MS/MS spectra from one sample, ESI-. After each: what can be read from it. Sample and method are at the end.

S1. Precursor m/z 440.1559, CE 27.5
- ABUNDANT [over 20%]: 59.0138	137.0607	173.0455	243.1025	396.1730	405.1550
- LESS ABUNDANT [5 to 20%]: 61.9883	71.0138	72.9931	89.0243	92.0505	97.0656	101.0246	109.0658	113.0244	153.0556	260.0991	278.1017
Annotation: Formula candidates: C20H26NO10-, score 0.89. If C20H26NO10-: fragment formulas: 260.0991 C7H18NO9-, 243.1025 C15H15O3-, 173.0455 C7H9O5-, 153.0556 C8H9O3-, 137.0607 C8H9O2-, 113.0244 C5H5O3-, 109.0658 C7H9O-, 101.0246 C4H5O3-, 97.0656 C6H9O-, 92.0505 C6H6N-, 89.0243 C3H5O3-, 72.9931 C2HO3-, 71.0138 C3H3O2-, 59.0138 C2H3O2-. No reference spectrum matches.

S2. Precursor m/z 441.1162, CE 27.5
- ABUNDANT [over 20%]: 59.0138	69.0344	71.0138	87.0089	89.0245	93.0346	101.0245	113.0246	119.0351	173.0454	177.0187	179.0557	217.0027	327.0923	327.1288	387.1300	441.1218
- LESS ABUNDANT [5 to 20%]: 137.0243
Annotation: Low-mass fragments fit 119.0351 C4H7O4-, 113.0246 C5H5O3-, 101.0245 C4H5O3-, 93.0346 C6H5O-, 89.0245 C3H5O3-, 87.0089 C3H3O3-, 71.0138 C3H3O2-, 69.0344 C4H5O-, 59.0138 C2H3O2-. No formula scored well. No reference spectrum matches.

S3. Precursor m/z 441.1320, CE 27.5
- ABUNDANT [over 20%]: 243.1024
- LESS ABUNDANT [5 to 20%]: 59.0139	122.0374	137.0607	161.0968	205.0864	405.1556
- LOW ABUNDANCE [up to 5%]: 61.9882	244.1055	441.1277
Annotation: C21H26ClO8-; most likely C21H26O8 as [M+Cl]-. No structure assigned.
Peak formulas, by exact mass: m/z 59.0139 C2H3O2- | m/z 137.0607 C8H9O2- | m/z 161.0968 C11H13O- | m/z 205.0864 C12H13O3- | m/z 243.1024 C15H15O3- | m/z 405.1556 C21H25O8- (HCl lost) | m/z 441.1277 C21H26ClO8- precursor

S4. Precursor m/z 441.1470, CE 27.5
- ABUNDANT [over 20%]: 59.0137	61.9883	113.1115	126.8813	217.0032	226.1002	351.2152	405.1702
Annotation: Tentative composition C25H26ClO5-. Much of the strong signal is not assigned to this ion.

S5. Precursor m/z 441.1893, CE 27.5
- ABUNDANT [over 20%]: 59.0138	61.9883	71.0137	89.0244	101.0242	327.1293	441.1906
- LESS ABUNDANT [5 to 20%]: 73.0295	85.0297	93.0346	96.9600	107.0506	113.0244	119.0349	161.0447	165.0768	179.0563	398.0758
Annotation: Low-mass fragments fit 119.0349 C4H7O4-, 113.0244 C5H5O3-, 107.0506 C7H7O-, 101.0242 C4H5O3-, 93.0346 C6H5O-, 89.0244 C3H5O3-, 85.0297 C4H5O2-, 73.0295 C3H5O2-, 71.0137 C3H3O2-, 59.0138 C2H3O2-. No formula scored well. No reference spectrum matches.

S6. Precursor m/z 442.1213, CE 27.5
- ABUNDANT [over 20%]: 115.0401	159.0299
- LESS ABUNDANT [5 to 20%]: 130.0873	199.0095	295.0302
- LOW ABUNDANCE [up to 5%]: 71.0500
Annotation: Low-mass fragments fit 159.0299 C6H7O5-, 130.0873 C6H12NO2-, 115.0401 C5H7O3-. Formula candidates: C15H24NO14-, score 0.37. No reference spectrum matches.

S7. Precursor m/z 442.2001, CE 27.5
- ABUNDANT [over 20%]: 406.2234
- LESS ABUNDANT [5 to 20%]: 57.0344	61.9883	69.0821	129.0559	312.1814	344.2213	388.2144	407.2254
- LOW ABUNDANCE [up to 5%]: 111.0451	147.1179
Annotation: Tentative composition C22H33ClNO6-.
Peak formulas, by exact mass: m/z 57.0344 C3H5O- | m/z 111.0451 C6H7O2- | m/z 129.0559 C6H9O3- | m/z 147.1179 C11H15- | m/z 312.1814 C16H26NO5- | m/z 388.2144 C22H30NO5- (H3ClO lost) | m/z 406.2234 C22H32NO6- (HCl lost)

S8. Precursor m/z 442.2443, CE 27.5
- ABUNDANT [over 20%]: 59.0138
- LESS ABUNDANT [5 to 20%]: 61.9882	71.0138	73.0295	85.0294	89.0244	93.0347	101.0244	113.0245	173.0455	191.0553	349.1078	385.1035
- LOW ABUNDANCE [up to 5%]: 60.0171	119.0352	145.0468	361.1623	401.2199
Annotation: Tentative composition C22H36NO8-.
Peak formulas, by exact mass: m/z 59.0138 C2H3O2- | m/z 71.0138 C3H3O2- | m/z 73.0295 C3H5O2- | m/z 85.0294 C4H5O2- | m/z 89.0244 C3H5O3- | m/z 93.0347 C6H5O- | m/z 101.0244 C4H5O3- | m/z 113.0245 C5H5O3- | m/z 119.0352 C4H7O4- | m/z 173.0455 C7H9O5- | m/z 191.0553 C7H11O6-

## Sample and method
Source given for the study: Stemona japonica
MS platform: Q Exactive
Data set: Reference metabolome of Stemona japonica, several tissues, redundant spectra removed
